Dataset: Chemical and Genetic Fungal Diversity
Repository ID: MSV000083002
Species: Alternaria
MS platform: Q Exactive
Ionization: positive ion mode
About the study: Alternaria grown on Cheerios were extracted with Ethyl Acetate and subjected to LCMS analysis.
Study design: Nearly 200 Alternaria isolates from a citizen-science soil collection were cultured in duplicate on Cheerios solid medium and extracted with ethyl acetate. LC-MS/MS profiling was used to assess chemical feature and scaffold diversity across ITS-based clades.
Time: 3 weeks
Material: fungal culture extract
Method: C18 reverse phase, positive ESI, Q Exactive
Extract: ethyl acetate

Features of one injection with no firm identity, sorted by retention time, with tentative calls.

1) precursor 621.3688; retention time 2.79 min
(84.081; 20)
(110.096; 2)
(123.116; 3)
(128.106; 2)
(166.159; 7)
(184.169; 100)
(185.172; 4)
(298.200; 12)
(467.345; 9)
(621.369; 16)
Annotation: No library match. Candidate ion formulas, none certain: C28H53N4O11+ 0.10. By mass alone: 166.159 C11H20N+, 84.081 C5H10N+. Often a marker: 84.081 (lysine or pipecolate immonium); isomers are possible.

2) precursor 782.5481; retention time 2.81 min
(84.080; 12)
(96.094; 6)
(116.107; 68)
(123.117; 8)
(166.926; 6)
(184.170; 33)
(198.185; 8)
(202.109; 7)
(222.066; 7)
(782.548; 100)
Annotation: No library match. No formula scored well. By mass alone: 123.117 C9H15+, 116.107 C6H14NO+, 84.080 C5H10N+. Often a marker: 84.080 (lysine or pipecolate immonium); isomers are possible.

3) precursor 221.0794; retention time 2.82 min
(58.065; 10)
(69.033; 10) "C4H5O+"
(81.070; 6) "C6H9+"
(90.976; 16)
(105.069; 6) "C8H9+"
(107.085; 8) "C8H11+"
(111.044; 15) "C6H7O2+"
(119.049; 9) "C8H7O+"
(121.075; 9)
(135.080; 6) "C9H11O+ loss of C3H2O3"
(147.080; 11) "C10H11O+ loss of C2H2O3"
(161.059; 8) "C10H9O2+ loss of C2H4O2"
(161.095; 6)
(174.004; 20)
(175.006; 9)
(175.075; 35) "C11H11O2+ loss of CH2O2"
(175.111; 11)
(175.999; 10)
(176.068; 6)
(178.122; 10)
(179.069; 6)
(181.085; 28)
(193.084; 9) "C11H13O3+ loss of CO"
(203.033; 12)
(203.069; 19) "C12H11O3+ loss of H2O"
(203.105; 8)
(204.064; 9)
(221.079; 100) "precursor"
Annotation: Composition C12H13O4+; not identified further. This scan alone may not settle the call. Estimated probability 0.94.

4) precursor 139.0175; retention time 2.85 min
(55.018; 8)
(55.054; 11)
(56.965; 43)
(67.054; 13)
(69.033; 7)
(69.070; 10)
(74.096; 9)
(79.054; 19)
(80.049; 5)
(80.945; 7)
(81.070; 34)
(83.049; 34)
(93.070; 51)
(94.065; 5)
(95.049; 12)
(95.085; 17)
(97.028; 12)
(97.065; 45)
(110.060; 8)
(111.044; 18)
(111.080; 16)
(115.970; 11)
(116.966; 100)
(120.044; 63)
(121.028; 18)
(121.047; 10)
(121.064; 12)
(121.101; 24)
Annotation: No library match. No formula scored well. By mass alone: 55.054 C4H7+.

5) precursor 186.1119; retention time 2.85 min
(55.054; 3)
(57.034; 3)
(57.070; 22) "C4H9+"
(67.054; 26) "C5H7+"
(68.057; 3)
(79.054; 17) "C6H7+"
(81.070; 100) "C6H9+"
(82.073; 12)
(85.028; 11) "C4H5O2+"
(93.070; 20) "C7H9+ loss of C2H7NO3"
(95.085; 7) "C7H11+ loss of C2H5NO3"
(97.065; 4) "C6H9O+ loss of C3H7NO2"
(102.055; 17) "C4H8NO2+ loss of C5H8O"
(102.091; 21) "C5H12NO+ loss of C4H4O2"
(107.085; 4) "C8H11+ loss of CH5NO3"
(111.044; 4) "C6H7O2+ loss of C3H9NO"
(121.101; 91)
(122.104; 18)
(123.080; 5) "C8H11O+ loss of CH5NO2"
(123.116; 29)
(124.120; 7)
(125.059; 10) "C7H9O2+ loss of C2H7NO"
(131.085; 5)
(139.111; 9)
(149.096; 20)
(150.099; 4)
(167.106; 53)
(168.110; 14)
Annotation: Likely formula C9H15NO3 ([M+H]+, ion C9H16NO3+). This scan alone may not settle the call. Estimated probability 0.77.
Structure candidates for C9H15NO3 [M+H]+, most likely first: CC(=O)CC(=O)NC(=O)CC(C)C (in silico) (0.06) | 2-methyl-N-(3-oxobutanoyl)butanamide, CCC(C)C(=O)NC(=O)CC(C)=O (0.05) | N-(3-oxobutanoyl)pentanamide, CCCCC(=O)NC(=O)CC(C)=O (0.04) | none of these (0.85)

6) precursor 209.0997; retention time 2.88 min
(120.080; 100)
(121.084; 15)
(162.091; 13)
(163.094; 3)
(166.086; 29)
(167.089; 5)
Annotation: [M+H]+ of C11H13NO3, probably N-acetylphenylalanine, CC(=O)NC(Cc1ccccc1)C(=O)O. What was isolated is the M+1 isotope of that ion. Estimated probability 0.86.

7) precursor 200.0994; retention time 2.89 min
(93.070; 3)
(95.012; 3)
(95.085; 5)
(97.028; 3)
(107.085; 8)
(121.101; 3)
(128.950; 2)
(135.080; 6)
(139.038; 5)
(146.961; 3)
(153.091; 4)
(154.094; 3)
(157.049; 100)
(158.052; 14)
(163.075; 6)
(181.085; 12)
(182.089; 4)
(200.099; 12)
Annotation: Likely formula C10H14O4 ([M+H]+, ion C10H15O4+). What was isolated is the M+1 isotope of that ion. Estimated probability 0.92.

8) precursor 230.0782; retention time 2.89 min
(57.034; 7) "C3H5O+"
(57.070; 8) "C4H9+"
(67.054; 16) "C5H7+"
(72.081; 7) "C4H10N+"
(81.070; 9) "C6H9+"
(83.085; 8) "C6H11+"
(86.096; 11)
(95.085; 7) "C7H11+"
(109.101; 22) "C8H13+"
(125.059; 9) "C7H9O2+"
(133.101; 11) "C10H13+ loss of CNNaO3"
(147.116; 8)
(151.073; 6)
(151.111; 7)
(159.091; 17)
(163.074; 8) "C10H11O2+ loss of CH2NNaO"
(169.098; 6)
(170.059; 7) "C11H8NO+ loss of H5NaO2"
(173.117; 8)
(177.090; 8) "C11H13O2+ loss of NNaO"
(181.085; 7) "C10H13O3+ loss of CNNa"
(184.169; 27)
(187.086; 12)
(193.122; 11)
(195.101; 8)
(201.103; 11)
(203.069; 6)
(230.078; 100) "precursor"
Annotation: Composition C11H13NNaO3+; not identified further. Another ion of the same compound would help confirm this. Estimated probability 0.92.

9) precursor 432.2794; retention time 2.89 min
(87.044; 4)
(89.059; 100) "C4H9O2+"
(133.086; 53) "C6H13O3+"
(177.112; 12) "C8H17O4+"
(415.253; 8) "C18H39O10+ loss of NH3"
Annotation: [M+NH4]+ of C18H38O10, probably Nonaethylene glycol, OCCOCCOCCOCCOCCOCCOCCOCCOCCO. Class: Organooxygen compounds. Estimated probability 0.88.
Structure candidates for C18H38O10 [M+NH4]+, most likely first: Nonaethylene glycol, OCCOCCOCCOCCOCCOCCOCCOCCOCCO (0.88) | none of these (0.12)

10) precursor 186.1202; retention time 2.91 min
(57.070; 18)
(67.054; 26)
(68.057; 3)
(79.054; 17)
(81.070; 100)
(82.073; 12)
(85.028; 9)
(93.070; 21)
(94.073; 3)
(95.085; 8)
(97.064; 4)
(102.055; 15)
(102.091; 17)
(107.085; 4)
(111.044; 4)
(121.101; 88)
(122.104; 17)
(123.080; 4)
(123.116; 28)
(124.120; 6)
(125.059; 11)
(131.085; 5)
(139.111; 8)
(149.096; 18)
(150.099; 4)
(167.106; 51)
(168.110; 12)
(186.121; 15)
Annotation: Likely formula C10H16O3 ([M+H]+, ion C10H17O3+). What was isolated is the M+1 isotope of that ion. Estimated probability 0.88.

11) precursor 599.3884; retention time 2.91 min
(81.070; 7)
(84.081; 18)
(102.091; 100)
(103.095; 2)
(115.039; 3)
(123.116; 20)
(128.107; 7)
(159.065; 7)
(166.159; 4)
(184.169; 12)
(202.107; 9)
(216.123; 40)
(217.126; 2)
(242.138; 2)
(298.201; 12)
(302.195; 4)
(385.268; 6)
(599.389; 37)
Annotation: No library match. Candidate ion formulas, none certain: C31H55N2O9+ 0.65. Under C31H55N2O9+: fragment formulas: 385.268 C20H37N2O5+, 298.201 C16H28NO4+, 216.123 C10H18NO4+, 202.107 C9H16NO4+, 184.169 C11H22NO+, 166.159 C11H20N+, 159.065 C7H11O4+, 128.107 C7H14NO+, 123.116 C9H15+, 102.091 C5H12NO+, 84.081 C5H10N+, 81.070 C6H9+.

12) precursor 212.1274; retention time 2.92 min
(57.070; 33) "C4H9+"
(70.065; 7) "C4H8N+"
(81.070; 4) "C6H9+"
(85.065; 5) "C5H9O+"
(107.085; 5) "C8H11+"
(109.065; 4) "C7H9O+"
(125.059; 4) "C7H9O2+ loss of C4H9NO"
(128.034; 4) "C5H6NO3+ loss of C6H12"
(133.101; 8) "C10H13+ loss of CH5NO3"
(135.080; 4) "C9H11O+ loss of C2H7NO2"
(137.059; 9) "C8H9O2+ loss of C3H9NO"
(138.063; 4)
(151.073; 7)
(151.111; 7) "C10H15O+ loss of CH3NO2"
(152.070; 4) "C8H10NO2+ loss of C3H8O"
(152.106; 10) "C9H14NO+ loss of C2H4O2"
(153.054; 6) "C8H9O3+ loss of C3H9N"
(156.065; 8) "C7H10NO3+ loss of C4H8"
(167.106; 8) "C10H15O2+ loss of CH3NO"
(170.081; 20) "C8H12NO3+ loss of C3H6"
(180.101; 44) "C10H14NO2+ loss of CH4O"
(184.133; 4) "C10H18NO2+ loss of CO"
(185.117; 4) "C10H17O3+ loss of HCN"
(193.121; 4)
(194.081; 7)
(195.065; 7)
(195.091; 37)
(212.127; 100) "precursor"
Annotation: Likely formula C11H17NO3 ([M+H]+, ion C11H18NO3+). Estimated probability 0.82.

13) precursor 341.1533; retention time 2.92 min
(60.044; 3)
(70.065; 2)
(86.096; 6) "C5H12N+"
(87.044; 4) "C4H7O2+"
(116.070; 3)
(128.107; 3)
(177.102; 2)
(180.102; 2)
(187.070; 4)
(198.112; 4)
(217.080; 83) "C6H11N5O4+•"
(218.083; 4)
(249.106; 100) "C8H14N6NaO2+ loss of C3H8O3"
(250.110; 5)
(263.055; 4)
(279.117; 76) "C9H16N6NaO3+ loss of C2H6O2"
(280.119; 5)
(293.131; 4)
(298.274; 2)
(323.160; 2)
(341.154; 2) "precursor"
Annotation: Likely formula C11H22N6O5 ([M+Na]+, ion C11H22N6NaO5+). Estimated probability 0.76.
Structure candidates for C11H22N6O5 [M+Na]+, most likely first: COCNc1nc(N(CO)COC)nc(N(CO)COC)n1 (0.20) | COCN(CO)c1nc(NCO)nc(N(COC)COC)n1 (0.17) | none of these (0.63)

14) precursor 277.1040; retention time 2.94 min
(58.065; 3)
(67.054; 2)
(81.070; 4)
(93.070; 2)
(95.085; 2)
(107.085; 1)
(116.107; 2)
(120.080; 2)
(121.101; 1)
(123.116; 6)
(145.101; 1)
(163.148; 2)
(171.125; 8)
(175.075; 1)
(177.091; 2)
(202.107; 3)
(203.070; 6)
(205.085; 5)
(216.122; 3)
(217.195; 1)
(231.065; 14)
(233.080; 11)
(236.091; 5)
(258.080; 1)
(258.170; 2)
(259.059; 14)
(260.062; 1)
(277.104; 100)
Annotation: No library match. No formula scored well. By mass alone: 145.101 C11H13+, 123.116 C9H15+, 120.080 C8H10N+, 116.107 C6H14NO+, 107.085 C8H11+, 95.085 C7H11+, 93.070 C7H9+, 81.070 C6H9+, 67.054 C5H7+, 58.065 C3H8N+.

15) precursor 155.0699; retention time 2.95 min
(53.039; 3) "C4H5+"
(58.065; 5)
(67.054; 7) "C5H7+ loss of C3H4O3"
(72.937; 11)
(79.054; 3) "C6H7+ loss of C2H4O3"
(81.033; 6) "C5H5O+ loss of C3H6O2"
(81.070; 13) "C6H9+ loss of C2H2O3"
(86.096; 2)
(90.947; 6)
(91.054; 2)
(95.049; 8) "C6H7O+ loss of C2H4O2"
(95.085; 3)
(108.958; 2)
(109.028; 39) "C6H5O2+ loss of C2H6O"
(109.064; 12) "C7H9O+ loss of CH2O2"
(109.101; 4)
(110.031; 2)
(111.044; 3) "C6H7O2+ loss of C2H4O"
(112.047; 3)
(113.059; 2)
(113.963; 24)
(127.039; 29) "C6H7O3+ loss of C2H4"
(128.107; 3)
(131.974; 17)
(137.023; 47)
(137.059; 13) "C8H9O2+ loss of H2O"
(138.027; 3)
(155.070; 100) "precursor"
Annotation: Best ion formula, uncertain: C8H11O3+. Estimated probability 0.59.

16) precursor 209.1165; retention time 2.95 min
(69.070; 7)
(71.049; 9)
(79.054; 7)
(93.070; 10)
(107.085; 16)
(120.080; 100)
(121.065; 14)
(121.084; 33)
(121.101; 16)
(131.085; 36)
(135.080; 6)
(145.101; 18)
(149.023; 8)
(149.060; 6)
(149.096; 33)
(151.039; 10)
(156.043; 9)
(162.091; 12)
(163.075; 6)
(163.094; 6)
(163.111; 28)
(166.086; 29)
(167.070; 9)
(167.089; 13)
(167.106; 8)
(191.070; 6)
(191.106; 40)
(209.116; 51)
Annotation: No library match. No formula scored well. Precursor loses H2O to 191.106, CH2O2 to 163.111, C2H4O2 to 149.096, CH2O2 + H2O to 145.101. By mass alone: 163.111 C11H15O+, 149.096 C10H13O+, 145.101 C11H13+, 135.080 C9H11O+, 131.085 C10H11+, 121.065 C8H9O+, 107.085 C8H11+, 93.070 C7H9+, 79.054 C6H7+, 71.049 C4H7O+, 69.070 C5H9+.

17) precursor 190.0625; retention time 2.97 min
(57.034; 2) "C3H5O+"
(57.070; 6) "C4H9+"
(70.029; 1) "C3H4NO+"
(84.081; 3) "C5H10N+"
(86.096; 2) "C5H12N+"
(93.070; 1) "C7H9+ loss of CH4ClNO2"
(98.023; 8) "C4H4NO2+ loss of C4H9Cl"
(109.064; 1)
(112.075; 2) "C6H10NO+ loss of C2H3ClO"
(116.973; 8) "C4H2ClO2+ loss of C4H11N"
(117.046; 1)
(119.984; 2) "C3H3ClNO2+ loss of C5H10"
(120.080; 1)
(126.055; 1)
(126.091; 1)
(130.989; 7) "C5H4ClO2+ loss of C3H9N"
(131.085; 1)
(134.000; 24) "C4H5ClNO2+ loss of C4H8"
(135.004; 1)
(136.076; 1)
(137.059; 1)
(145.041; 2) "C7H10ClO+ loss of CH3NO"
(145.101; 1)
(154.086; 2) "C8H12NO2+ loss of HCl"
(167.977; 1)
(172.052; 1)
(173.036; 4) "C8H10ClO2+ loss of NH3"
(190.062; 100) "precursor"
Annotation: Likely formula C8H12ClNO2 ([M+H]+, ion C8H13ClNO2+). Estimated probability 0.86.

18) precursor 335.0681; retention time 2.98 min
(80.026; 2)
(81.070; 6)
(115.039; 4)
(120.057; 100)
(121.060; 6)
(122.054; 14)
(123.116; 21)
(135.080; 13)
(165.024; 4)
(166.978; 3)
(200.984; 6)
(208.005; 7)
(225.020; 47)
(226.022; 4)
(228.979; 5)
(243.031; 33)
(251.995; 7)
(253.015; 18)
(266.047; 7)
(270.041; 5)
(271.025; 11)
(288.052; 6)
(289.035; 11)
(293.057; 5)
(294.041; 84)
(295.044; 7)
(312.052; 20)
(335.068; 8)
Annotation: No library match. No formula scored well. By mass alone: 135.080 C9H11O+, 123.116 C9H15+, 81.070 C6H9+.

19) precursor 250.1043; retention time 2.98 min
(57.070; 3) "C4H9+"
(59.049; 4) "C3H7O+"
(67.054; 3) "C5H7+"
(81.070; 4) "C6H9+"
(95.085; 3) "C7H11+"
(102.091; 3) "C5H12NO+"
(107.085; 3) "C8H11+"
(113.059; 3) "C6H9O2+"
(123.117; 4) "C9H15+"
(124.073; 3) "C5H11NNaO+"
(135.080; 3) "C9H11O+"
(161.059; 3) "C10H9O2+ loss of CH8NNaO2"
(163.075; 4) "C10H11O2+ loss of CH6NNaO2"
(177.091; 4) "C11H13O2+ loss of H4NNaO2"
(189.054; 5)
(191.070; 8) "C11H11O3+ loss of H6NNaO"
(192.063; 10) "C8H11NNaO3+ loss of C3H6O"
(197.046; 3)
(204.100; 5)
(205.048; 3)
(205.084; 6)
(207.064; 23)
(208.093; 7) "C9H15NNaO3+ loss of C2H2O"
(227.043; 3)
(231.065; 3)
(232.094; 3) "C11H15NNaO3+ loss of H2O"
(233.080; 8)
(250.104; 100) "precursor"
Annotation: Likely formula C11H17NO4 ([M+Na]+, ion C11H17NNaO4+). This scan alone may not settle the call. Estimated probability 0.75.
